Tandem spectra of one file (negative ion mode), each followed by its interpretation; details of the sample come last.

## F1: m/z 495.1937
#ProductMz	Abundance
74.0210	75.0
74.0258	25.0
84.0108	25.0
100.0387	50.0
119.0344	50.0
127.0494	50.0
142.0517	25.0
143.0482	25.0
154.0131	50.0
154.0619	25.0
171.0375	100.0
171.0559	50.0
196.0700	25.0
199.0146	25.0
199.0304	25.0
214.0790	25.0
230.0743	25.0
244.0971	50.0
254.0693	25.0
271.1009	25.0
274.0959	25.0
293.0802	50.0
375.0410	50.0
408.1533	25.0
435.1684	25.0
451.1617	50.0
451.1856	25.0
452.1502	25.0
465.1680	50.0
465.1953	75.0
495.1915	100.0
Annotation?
C18H31N4O12-; most likely C16H28N4O10 as [M+CH3COO]-. No structure assigned. Another ion of the same compound would help confirm this. Retention time: 6.9 min.
Annotated peaks: 495.1915 precursor | 452.1502 C16H26N3O12- (C2H5N lost) | 408.1533 C16H26NO11- (C2H5N3O lost) | 244.0971 C14H14NO3- | 171.0559 C10H7N2O- | 154.0619 C6H8N3O2- | 142.0517 C6H8NO3- | 119.0344 C4H7O4- | 74.0258 C2H4NO2-

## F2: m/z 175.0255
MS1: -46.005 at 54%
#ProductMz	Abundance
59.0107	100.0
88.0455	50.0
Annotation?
Ion formula probably C6H7O6-. This scan alone may not settle the call. Some main peaks are unassigned, so the spectrum may be mixed. Retention time: 7.0 min.

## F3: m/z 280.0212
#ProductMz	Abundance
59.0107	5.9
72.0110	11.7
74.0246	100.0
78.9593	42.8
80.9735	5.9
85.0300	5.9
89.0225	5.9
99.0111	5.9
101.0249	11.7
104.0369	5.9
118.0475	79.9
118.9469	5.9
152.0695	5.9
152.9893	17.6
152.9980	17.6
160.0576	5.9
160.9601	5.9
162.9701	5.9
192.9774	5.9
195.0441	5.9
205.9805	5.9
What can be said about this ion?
[M+Na-2H]- of C6H14NO8P; best candidate, uncertain: glycero-3-phosphoserine, NC(COP(=O)(O)OCC(O)CO)C(=O)O. Likely class: Glycerophospholipids. Another ion of the same compound would help confirm this. The spectrum may be mixed. Retention time: 7.0 min.
Annotated peaks: 160.0576 C4H11NNaO4- | 101.0249 C4H5O3- | 85.0300 C4H5O2- | 80.9735 H2O3P- | 78.9593 O3P- | 74.0246 C2H4NO2-

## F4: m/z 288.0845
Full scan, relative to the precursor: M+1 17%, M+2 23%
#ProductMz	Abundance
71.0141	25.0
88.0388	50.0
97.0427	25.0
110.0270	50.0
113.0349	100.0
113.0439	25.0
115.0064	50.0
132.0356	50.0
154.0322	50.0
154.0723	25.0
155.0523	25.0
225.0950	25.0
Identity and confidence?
Small ions: 113.0349 C4H5N2O2-, 71.0141 C3H3O2-. No confident formula. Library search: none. Retention time: 7.0 min.

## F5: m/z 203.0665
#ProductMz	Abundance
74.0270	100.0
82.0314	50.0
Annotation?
The ion is C7H11N2O5-. This scan alone may not settle the call. Some main peaks are unassigned, so the spectrum may be mixed. The spectrum may be mixed. Retention time: 7.0 min.

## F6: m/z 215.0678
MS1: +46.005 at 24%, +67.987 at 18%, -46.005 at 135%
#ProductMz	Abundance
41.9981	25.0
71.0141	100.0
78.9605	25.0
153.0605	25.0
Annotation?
Ion formula probably C8H11N2O5-. Retention time: 7.0 min.
Annotated peaks: 71.0141 C3H3O2- | 41.9981 CNO-

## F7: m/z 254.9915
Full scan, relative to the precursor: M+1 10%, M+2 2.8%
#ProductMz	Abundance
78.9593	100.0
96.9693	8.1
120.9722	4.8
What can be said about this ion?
[M-H]- of C6H9O9P; a weak lead is Ascorbic acid 2-phosphate, O=C1OC(C(O)CO)C(O)=C1OP(=O)(O)O or something close to it. Retention time: 7.0 min.
Annotated peaks: 96.9693 H2O4P- | 78.9593 O3P-
Candidates for C6H9O9P [M-H]-, with the chance of each: Ascorbic acid 2-phosphate, O=C1OC(C(O)CO)C(O)=C1OP(=O)(O)O (0.36) | O=C1OC(C(O)CO)C(OP(=O)(O)O)=C1O (0.14) | OCC1OC2(O)OP3OC(O)(C1O)C2(O)O3 (0.04) | O=P12OC3OC(CO)C(O)C(O)(O1)C3(O)O2 (0.03) | none of these (0.43)

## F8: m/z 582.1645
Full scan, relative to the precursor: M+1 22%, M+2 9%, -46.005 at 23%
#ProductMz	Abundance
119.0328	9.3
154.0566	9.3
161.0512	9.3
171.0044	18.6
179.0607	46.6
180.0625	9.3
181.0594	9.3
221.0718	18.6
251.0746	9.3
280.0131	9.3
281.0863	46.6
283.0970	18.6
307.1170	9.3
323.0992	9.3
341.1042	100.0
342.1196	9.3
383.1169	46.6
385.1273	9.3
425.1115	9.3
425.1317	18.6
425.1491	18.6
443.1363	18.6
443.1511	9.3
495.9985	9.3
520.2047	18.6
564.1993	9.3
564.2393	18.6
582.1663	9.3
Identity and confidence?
Ion formula probably C20H35ClNO16-. The selected precursor is its M+2 isotope peak. Retention time: 7.0 min.

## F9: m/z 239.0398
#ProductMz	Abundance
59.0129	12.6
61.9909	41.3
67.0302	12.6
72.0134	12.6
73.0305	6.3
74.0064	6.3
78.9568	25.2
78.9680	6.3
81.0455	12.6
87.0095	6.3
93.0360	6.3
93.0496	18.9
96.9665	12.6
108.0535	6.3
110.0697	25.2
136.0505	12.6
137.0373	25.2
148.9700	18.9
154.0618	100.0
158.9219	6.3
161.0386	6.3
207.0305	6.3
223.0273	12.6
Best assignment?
Small ions: 87.0095 C3H3O3-, 81.0455 C4H5N2-, 73.0305 C3H5O2-, 59.0129 C2H3O2-. No confident formula. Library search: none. The spectrum may be mixed. Retention time: 7.0 min.

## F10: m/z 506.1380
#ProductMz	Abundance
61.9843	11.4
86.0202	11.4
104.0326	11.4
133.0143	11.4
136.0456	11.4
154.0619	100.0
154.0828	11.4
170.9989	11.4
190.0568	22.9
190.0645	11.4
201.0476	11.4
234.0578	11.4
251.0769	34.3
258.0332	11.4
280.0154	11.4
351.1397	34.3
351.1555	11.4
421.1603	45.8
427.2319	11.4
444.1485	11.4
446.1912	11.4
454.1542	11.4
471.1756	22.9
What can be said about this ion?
Tentative formulas, best first: C24H23F3N3O4S- (86% of fragment height). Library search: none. The spectrum may be mixed. Retention time: 7.0 min.

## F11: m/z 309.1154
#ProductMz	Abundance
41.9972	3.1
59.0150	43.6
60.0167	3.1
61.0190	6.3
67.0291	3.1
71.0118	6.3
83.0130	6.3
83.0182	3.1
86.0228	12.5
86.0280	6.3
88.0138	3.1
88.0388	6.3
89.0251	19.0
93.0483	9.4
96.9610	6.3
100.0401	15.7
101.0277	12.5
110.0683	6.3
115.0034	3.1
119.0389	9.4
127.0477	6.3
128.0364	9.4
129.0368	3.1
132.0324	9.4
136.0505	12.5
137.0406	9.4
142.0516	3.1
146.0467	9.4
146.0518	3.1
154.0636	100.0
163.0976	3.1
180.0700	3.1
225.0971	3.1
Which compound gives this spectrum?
Small ions: 100.0401 C4H6NO2-, 59.0150 C2H3O2-. No confident formula. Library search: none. Retention time: 7.0 min.

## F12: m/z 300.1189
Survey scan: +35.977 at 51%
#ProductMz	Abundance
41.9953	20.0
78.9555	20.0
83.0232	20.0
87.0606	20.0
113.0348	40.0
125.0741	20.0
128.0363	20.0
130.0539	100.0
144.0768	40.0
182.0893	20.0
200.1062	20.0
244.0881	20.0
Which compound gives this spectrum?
Small ions: 144.0768 C5H10N3O2-, 113.0348 C4H5N2O2-. No confident formula. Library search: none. Retention time: 7.0 min.

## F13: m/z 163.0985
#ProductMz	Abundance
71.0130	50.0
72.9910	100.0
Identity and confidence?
Ion formula probably C8H11N4-. Another ion of the same compound would help confirm this. Some main peaks are unassigned, so the spectrum may be mixed. The spectrum may be mixed. Retention time: 6.9 min.

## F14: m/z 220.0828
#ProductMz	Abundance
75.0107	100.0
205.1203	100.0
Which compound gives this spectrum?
Ion formula probably C8H14NO6-. Another ion of the same compound would help confirm this. Retention time: 7.0 min.

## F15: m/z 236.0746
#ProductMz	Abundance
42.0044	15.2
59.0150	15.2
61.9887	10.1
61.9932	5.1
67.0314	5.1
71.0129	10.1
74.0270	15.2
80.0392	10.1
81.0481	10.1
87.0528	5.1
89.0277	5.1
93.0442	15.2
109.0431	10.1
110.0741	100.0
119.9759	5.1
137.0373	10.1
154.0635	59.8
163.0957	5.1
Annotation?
Small ions: 71.0129 C3H3O2-, 59.0150 C2H3O2-. No confident formula. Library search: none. Retention time: 7.0 min.

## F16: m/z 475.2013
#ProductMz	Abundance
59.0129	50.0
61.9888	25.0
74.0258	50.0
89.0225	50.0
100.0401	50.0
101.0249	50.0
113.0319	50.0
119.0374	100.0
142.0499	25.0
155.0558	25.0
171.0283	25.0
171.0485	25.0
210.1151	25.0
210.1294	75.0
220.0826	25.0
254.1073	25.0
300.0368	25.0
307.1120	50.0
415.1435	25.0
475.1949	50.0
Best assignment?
Small ions: 100.0401 C4H6NO2-, 74.0258 C2H4NO2-, 59.0129 C2H3O2-. No confident formula. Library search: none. Retention time: 7.0 min.

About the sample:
Species: Homo sapiens
Mass spectrometer: ABI Sciex 6600 TripleTOF
Strain: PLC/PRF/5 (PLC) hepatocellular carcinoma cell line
Genotype: circLARP2 knockout
Material: Cultured cells
Sample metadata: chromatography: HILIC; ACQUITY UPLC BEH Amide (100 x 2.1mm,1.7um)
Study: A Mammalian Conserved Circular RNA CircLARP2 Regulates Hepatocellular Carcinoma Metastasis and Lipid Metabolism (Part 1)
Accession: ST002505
